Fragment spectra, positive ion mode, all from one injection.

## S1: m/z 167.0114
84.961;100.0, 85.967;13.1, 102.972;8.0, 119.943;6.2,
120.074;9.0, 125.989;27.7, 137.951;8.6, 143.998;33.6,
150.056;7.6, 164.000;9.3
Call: Reads as inorganic or metal-containing ion. Retention 2.1 min.

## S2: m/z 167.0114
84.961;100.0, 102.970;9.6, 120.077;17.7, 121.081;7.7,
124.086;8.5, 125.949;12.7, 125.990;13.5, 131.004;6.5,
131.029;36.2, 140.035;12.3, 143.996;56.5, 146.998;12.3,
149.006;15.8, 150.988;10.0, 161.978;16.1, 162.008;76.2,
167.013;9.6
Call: Reads as inorganic or metal-containing ion. Retention 7.2 min.

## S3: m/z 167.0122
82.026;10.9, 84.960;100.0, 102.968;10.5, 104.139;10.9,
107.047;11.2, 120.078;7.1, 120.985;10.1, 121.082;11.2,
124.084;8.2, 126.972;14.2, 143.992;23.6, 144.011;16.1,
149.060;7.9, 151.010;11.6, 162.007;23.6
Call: Reads as inorganic or metal-containing ion. Retention 8.5 min.

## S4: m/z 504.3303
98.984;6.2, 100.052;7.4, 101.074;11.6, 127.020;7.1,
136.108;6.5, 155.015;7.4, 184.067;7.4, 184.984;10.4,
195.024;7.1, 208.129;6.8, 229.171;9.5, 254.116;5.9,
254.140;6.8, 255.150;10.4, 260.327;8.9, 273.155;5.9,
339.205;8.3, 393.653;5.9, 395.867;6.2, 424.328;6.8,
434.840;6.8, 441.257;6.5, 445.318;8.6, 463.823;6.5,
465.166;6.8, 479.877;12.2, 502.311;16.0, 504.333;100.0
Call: Not annotated. Retention 10.3 min.

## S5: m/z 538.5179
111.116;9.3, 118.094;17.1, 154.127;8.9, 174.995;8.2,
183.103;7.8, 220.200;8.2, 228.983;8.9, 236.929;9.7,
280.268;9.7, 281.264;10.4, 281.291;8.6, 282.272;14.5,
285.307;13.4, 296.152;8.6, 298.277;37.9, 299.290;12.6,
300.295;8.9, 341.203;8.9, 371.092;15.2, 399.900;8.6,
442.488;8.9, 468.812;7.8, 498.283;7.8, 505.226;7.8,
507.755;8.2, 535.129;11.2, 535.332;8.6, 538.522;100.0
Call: Ion formula probably C34H68NO3+. The call may need more than this one scan. Retention 10.8 min.

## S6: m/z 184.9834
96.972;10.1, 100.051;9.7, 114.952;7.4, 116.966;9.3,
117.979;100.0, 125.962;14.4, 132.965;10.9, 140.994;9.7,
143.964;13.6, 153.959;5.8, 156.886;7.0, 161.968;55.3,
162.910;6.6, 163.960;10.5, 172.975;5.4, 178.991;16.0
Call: Reads as inorganic or metal-containing ion. This scan alone may not settle the call. Retention 11.3 min.

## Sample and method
Instrument: maXis
Study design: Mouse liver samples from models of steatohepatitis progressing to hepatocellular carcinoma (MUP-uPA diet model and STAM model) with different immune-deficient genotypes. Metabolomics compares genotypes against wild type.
Run type: blank
Dataset: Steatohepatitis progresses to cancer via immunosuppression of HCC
